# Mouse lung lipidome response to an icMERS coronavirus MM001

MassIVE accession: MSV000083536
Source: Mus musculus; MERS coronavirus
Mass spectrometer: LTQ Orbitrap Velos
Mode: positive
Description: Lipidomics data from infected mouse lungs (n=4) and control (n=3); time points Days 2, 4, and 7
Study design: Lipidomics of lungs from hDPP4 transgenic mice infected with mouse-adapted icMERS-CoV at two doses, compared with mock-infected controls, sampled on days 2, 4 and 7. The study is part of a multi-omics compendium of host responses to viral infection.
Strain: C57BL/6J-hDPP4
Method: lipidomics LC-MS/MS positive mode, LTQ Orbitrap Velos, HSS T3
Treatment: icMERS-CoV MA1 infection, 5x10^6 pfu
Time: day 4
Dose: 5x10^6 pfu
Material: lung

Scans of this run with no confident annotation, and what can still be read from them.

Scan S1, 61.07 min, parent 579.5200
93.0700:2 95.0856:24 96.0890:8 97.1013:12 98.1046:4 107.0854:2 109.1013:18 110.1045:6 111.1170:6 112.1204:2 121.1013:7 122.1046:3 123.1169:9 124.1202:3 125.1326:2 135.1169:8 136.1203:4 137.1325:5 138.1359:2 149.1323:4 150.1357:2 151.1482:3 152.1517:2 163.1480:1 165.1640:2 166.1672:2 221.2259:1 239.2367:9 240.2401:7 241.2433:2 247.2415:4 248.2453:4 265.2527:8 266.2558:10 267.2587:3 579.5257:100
Small ions: 165.1640 C12H21+, 163.1480 C12H19+, 151.1482 C11H19+, 149.1323 C11H17+, 137.1325 C10H17+, 135.1169 C10H15+, 125.1326 C9H17+, 123.1169 C9H15+, 121.1013 C9H13+, 111.1170 C8H15+, 109.1013 C8H13+, 107.0854 C8H11+, 97.1013 C7H13+, 95.0856 C7H11+, 93.0700 C7H9+.

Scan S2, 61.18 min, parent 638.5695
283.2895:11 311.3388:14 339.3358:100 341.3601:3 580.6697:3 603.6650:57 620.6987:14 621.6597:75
Ion formula C39H76NO5+; adduct and structure open. A better scan would help confirm this. Much of the strong signal is not assigned to this ion.

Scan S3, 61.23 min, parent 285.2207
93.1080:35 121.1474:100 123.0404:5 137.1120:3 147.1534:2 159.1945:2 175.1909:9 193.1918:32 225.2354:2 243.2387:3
Ion formula C20H29O+; adduct and structure open. A better scan would help confirm this. Much of the strong signal is not assigned to this ion.

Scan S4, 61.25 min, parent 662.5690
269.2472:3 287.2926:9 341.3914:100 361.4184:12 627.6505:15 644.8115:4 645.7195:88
Ion formula C41H76NO5+; adduct and structure open. A better scan would help confirm this. Much of the strong signal is not assigned to this ion.

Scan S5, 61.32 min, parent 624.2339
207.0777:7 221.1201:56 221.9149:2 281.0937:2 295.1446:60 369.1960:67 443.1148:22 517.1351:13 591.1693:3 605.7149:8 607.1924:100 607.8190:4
Likely siloxane background ion. A better scan would help confirm this. (p = 0.93)

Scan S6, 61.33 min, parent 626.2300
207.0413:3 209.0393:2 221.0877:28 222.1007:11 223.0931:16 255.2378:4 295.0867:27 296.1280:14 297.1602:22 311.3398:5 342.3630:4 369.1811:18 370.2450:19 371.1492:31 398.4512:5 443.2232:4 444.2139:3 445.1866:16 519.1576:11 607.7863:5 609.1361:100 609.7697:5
Likely siloxane background ion. A better scan would help confirm this. (p = 0.93)

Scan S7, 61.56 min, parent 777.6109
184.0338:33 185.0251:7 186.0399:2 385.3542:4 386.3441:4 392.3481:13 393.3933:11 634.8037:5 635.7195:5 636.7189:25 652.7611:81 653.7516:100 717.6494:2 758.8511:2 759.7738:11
Best ion formula, uncertain: C42H86N2O8P+. Much of the strong signal is not assigned to this ion.

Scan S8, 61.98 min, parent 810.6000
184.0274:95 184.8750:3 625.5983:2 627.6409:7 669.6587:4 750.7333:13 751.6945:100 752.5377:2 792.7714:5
Ion formula C46H85NO8P+; adduct and structure open.

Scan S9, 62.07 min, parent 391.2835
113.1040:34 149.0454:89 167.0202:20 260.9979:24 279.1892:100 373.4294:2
Likely siloxane background ion. (p = 0.95)

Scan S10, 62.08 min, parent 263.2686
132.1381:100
Best ion formula, uncertain: C14H35N2O2+. (p = 0.74).
Annotated peaks: 132.1381 C7H18NO+

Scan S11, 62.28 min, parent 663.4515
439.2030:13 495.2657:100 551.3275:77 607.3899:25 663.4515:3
Likely Tris(2,4-di-tert-butylphenyl)phosphate, CC(C)(C)c1ccc(OP(=O)(Oc2ccc(C(C)(C)C)cc2C(C)(C)C)Oc2ccc(C(C)(C)C)cc2C(C)(C)C)c(C(C)(C)C)c1 (C42H63O4P, [M+H]+). Class: Organic phosphoric acids and derivatives. (p = 0.80).
Annotated peaks: 663.4515 precursor; 607.3899 C38H56O4P+ (C4H8 lost); 551.3275 C34H48O4P+; 495.2657 C30H40O4P+; 439.2030 C26H32O4P+
Ranked candidates for C42H63O4P [M+H]+: Tris(2,4-di-tert-butylphenyl)phosphate, CC(C)(C)c1ccc(OP(=O)(Oc2ccc(C(C)(C)C)cc2C(C)(C)C)Oc2ccc(C(C)(C)C)cc2C(C)(C)C)c(C(C)(C)C)c1, p=0.80; tris(3,5-ditert-butylphenyl) phosphate, CC(C)(C)c1cc(OP(=O)(Oc2cc(C(C)(C)C)cc(C(C)(C)C)c2)Oc2cc(C(C)(C)C)cc(C(C)(C)C)c2)cc(C(C)(C)C)c1, p=0.04; other, p=0.16

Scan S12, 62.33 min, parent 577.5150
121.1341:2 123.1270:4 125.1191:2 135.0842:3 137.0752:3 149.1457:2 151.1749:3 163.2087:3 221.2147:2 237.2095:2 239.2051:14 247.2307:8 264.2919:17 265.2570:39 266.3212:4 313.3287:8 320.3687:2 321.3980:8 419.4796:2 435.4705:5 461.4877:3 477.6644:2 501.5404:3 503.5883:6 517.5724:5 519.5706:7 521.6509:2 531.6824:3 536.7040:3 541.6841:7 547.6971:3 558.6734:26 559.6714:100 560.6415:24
Ion formula C37H69O4+; adduct and structure open. A better scan would help confirm this.

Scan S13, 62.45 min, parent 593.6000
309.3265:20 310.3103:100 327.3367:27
Likely CCCCCCCCCCCCCCCCCC(=O)NCCNC(=O)CCCCCCCCCCCCCCCCC or a close isomer (C38H76N2O2, [M+H]+). Class: Fatty Acyls. (p = 0.75).
Annotated peaks: 327.3367 C20H43N2O+; 310.3103 C20H40NO+; 309.3265 C20H41N2+
Ranked candidates for C38H76N2O2 [M+H]+: CCCCCCCCCCCCCCCCCC(=O)NCCNC(=O)CCCCCCCCCCCCCCCCC, p=0.75; other, p=0.25

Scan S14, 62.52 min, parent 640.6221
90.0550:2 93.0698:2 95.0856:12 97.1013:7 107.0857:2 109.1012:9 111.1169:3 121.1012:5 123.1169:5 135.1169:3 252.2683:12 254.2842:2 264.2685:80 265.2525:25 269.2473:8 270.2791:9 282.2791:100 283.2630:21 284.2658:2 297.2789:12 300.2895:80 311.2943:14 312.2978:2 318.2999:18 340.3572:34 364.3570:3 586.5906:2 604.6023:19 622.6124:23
Probably Cer 40:0;O3, C40H81NO4, as [M+H]+. (p = 0.74).
Annotated peaks: 622.6124 C40H80NO3+ (H2O lost); 604.6023 C40H78NO2+ (2 H2O lost); 340.3572 C22H46NO+; 318.2999 C18H40NO3+; 311.2943 C20H39O2+; 300.2895 C18H38NO2+; 297.2789 C19H37O2+; 283.2630 C18H35O2+; 282.2791 C18H36NO+; 270.2791 C17H36NO+; 269.2473 C17H33O2+; 265.2525 C18H33O+; 264.2685 C18H34N+; 252.2683 C17H34N+; 123.1169 C9H15+; 121.1012 C9H13+; 109.1012 C8H13+; 97.1013 C7H13+; 95.0856 C7H11+

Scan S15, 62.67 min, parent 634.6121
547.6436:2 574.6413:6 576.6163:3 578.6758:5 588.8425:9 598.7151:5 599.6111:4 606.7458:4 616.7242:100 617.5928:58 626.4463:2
Ion formula C41H80NO3+; adduct and structure open. A better scan would help confirm this.

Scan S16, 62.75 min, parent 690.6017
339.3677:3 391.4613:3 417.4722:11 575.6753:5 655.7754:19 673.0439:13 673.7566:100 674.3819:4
Ion formula C43H80NO5+; adduct and structure open. A better scan would help confirm this. Much of the strong signal is not assigned to this ion.
